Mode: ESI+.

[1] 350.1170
106.0657 32 = C7H8N+; 114.0349 5; 142.0281 3; 160.0420 100 = C6H10NO2S+ loss of C10H10N2O2; 161.0443 6; 162.0367 5 = C9H8NS+ loss of C7H12N2O4; 174.0537 4; 189.0718 5 = C12H13S+ loss of C4H7N3O4; 201.0634 8; 259.0727 3; 287.0849 4 = C15H15N2O2S+ loss of CH5NO2; 324.1253 3; 333.0926 5; 334.0888 4
Call: Likely Ampicillin, CC1(C)SC2C(NC(=O)C(N)c3ccccc3)C(=O)N2C1C(=O)O or a close isomer (C16H19N3O4S, [M+H]+). Class: Lactams. tR 215 s.
Ranked candidates for C16H19N3O4S [M+H]+: Ampicillin, CC1(C)SC2C(NC(=O)C(N)c3ccccc3)C(=O)N2C1C(=O)O 85%; none of these 15%

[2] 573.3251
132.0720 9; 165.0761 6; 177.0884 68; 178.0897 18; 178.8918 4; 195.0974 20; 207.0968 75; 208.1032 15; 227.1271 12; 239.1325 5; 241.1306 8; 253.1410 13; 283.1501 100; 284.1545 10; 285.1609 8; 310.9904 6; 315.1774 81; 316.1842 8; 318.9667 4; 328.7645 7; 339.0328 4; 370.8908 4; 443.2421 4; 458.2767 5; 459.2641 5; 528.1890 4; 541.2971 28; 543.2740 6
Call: Precursor loses CH4O to 541.2971. No confident formula. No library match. tR 223 s.

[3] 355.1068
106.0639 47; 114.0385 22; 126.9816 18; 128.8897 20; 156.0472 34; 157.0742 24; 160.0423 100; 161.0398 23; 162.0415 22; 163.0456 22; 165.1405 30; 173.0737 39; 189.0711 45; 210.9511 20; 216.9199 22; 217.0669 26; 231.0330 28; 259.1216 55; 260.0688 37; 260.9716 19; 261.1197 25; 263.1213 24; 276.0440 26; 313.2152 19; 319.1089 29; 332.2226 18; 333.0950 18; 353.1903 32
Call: The ion is C14H19N4O5S+. A better scan would help confirm this. tR 231 s.

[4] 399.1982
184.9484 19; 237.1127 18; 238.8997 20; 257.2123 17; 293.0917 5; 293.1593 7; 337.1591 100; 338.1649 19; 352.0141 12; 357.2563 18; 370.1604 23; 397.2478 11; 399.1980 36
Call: Ion formula probably C14H28N6NaO6+. This ion alone may not settle the call. tR 232 s.

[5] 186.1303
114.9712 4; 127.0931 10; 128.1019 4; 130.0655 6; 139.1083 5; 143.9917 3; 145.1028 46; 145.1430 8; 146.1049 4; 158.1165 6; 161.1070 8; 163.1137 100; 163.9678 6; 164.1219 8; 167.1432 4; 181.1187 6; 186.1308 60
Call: No confident formula. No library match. tR 238 s.

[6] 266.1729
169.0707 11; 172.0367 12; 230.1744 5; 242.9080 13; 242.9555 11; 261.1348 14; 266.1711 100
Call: The ion is C13H25NNaO3+. This ion alone may not settle the call. tR 248 s.

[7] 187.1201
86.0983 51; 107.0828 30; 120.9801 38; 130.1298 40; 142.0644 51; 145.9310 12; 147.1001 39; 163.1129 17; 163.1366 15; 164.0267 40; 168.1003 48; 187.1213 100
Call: Ion formula probably C10H16N2Na+. This ion alone may not settle the call. tR 253 s.

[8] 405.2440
123.9657 15; 155.1070 14 = C9H15O2+; 159.0190 15; 177.0933 85; 183.0810 10; 207.0968 87 = C7H15N2O5+ loss of C9H18N4O; 224.0628 14; 227.0577 21; 227.8626 16; 253.0219 15; 253.1429 32; 255.1031 8; 256.1339 19; 278.1419 14; 283.1476 100; 284.1528 13; 297.1689 61 = C14H23N3O4+•; 297.2084 14; 301.1638 12; 315.1676 19; 317.1819 9 = C13H25N4O5+ loss of C3H8N2O; 330.2003 12; 342.1662 10; 347.2832 15; 359.2060 23; 368.2208 13; 373.2157 46; 377.2158 16 = C14H29N6O6+ loss of C2H4
Call: Ion formula probably C16H33N6O6+. A better scan would help confirm this. tR 255 s.
Ranked candidates for C16H32N6O6 [M+H]+: CCOCN(COC)c1nc(N(COC)COC)nc(N(COC)COC)n1 24%; none of these 76%

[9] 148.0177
89.9826 29; 130.0069 100 = C3H4N3OS+ loss of H2O
Call: Ion formula probably C3H6N3O2S+. This ion alone may not settle the call. tR 258 s.

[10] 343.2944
240.2324 100 = C15H30NO+ loss of C4H9NO2; 241.2341 12; 241.2598 5; 343.2960 25 = C19H39N2O3+ (precursor)
Call: The ion is C19H39N2O3+. A better scan would help confirm this. tR 284 s.

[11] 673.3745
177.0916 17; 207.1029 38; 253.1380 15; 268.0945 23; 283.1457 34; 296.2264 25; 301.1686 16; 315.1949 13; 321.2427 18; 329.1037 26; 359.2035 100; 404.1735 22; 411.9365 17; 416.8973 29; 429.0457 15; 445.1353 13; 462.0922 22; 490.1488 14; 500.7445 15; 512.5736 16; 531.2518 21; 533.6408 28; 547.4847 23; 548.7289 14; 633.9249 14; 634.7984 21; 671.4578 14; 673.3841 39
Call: Ion formula probably C42H49N4O4+. This ion alone may not settle the call. tR 290 s.

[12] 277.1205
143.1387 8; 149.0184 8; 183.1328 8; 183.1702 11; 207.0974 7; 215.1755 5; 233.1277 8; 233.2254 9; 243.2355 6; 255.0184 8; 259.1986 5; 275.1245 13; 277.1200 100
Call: Ion formula probably C17H18NaO2+. This ion alone may not settle the call. tR 344 s.

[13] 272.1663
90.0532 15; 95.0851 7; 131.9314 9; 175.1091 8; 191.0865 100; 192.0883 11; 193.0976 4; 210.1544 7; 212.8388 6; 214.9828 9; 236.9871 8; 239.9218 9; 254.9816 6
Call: Low-mass fragments fit 95.0851 C7H11+. Candidate ion formulas, none certain: C17H22NO2+, score 0.18. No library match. tR 345 s.

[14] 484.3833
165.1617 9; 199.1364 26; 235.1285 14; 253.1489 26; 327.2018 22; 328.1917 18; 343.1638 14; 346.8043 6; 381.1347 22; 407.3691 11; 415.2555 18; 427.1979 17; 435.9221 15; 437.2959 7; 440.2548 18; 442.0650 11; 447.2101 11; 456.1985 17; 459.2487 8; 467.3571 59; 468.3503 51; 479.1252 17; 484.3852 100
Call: Precursor loses NH3 to 467.3571. Candidate ion formulas, none certain: C28H54NO3S+, score 0.09. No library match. tR 354 s.

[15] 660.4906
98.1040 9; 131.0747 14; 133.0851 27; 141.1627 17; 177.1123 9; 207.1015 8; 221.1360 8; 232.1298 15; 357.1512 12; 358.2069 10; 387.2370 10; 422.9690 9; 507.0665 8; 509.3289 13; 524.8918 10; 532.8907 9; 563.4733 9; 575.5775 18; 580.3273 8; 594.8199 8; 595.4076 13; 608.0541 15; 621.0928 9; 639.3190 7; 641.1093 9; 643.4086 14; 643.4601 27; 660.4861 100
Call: Ion formula probably C32H70NO12+. tR 355 s.

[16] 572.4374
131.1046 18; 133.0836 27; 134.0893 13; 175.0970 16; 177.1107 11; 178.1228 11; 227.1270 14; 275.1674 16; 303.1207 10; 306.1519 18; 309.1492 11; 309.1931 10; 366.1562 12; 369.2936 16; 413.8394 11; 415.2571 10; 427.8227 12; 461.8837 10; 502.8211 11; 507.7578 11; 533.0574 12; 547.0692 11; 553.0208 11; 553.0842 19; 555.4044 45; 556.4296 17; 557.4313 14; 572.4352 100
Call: Ion formula probably C28H62NO10+. The call may need more than this one scan. tR 355 s.

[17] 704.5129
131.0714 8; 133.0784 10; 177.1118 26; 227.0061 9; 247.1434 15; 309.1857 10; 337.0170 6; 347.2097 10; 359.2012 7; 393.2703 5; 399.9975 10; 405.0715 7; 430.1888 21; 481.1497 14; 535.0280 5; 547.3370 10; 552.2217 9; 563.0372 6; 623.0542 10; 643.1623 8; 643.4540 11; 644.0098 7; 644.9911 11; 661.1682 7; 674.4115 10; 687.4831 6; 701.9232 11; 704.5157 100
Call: Precursor loses NH3 to 687.4831. Candidate ion formulas, none certain: C33H76N3O8P2+, score 0.14. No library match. tR 356 s.

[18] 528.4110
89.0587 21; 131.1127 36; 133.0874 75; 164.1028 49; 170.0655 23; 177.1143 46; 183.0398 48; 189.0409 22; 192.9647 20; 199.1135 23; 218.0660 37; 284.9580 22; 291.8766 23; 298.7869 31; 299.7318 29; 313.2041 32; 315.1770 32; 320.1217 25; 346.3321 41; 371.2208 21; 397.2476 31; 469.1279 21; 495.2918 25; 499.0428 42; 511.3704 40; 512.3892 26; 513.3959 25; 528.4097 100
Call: Ion formula probably C26H58NO9+. tR 356 s.

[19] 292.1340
107.0705 3; 120.0810 25 = C8H10N+ loss of C11H8O2; 148.0449 5; 148.0762 100 = C9H10NO+ loss of C10H8O; 149.0819 5; 149.0925 6; 159.1137 8; 235.2283 5; 241.1887 6; 243.1075 6; 246.9735 8; 248.0852 5; 249.0923 5 = C17H13O2+ loss of C2H5N; 255.2308 5; 273.1765 8; 275.2359 7; 290.1336 4; 290.1665 6; 292.1345 13 = C19H18NO2+ (precursor)
Call: Ion formula probably C19H18NO2+. tR 358 s.

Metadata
Sample origin: Homo sapiens
Instrument: maXis
Method: C18 reverse phase, ESI positive, maXis
Extract: methanol-water (4:1)
Material: saliva
Clinical group: severe dental caries
Dentition stage: Mixed
Project: Children Saliva
Tags: Saliva Childhood Caries Health
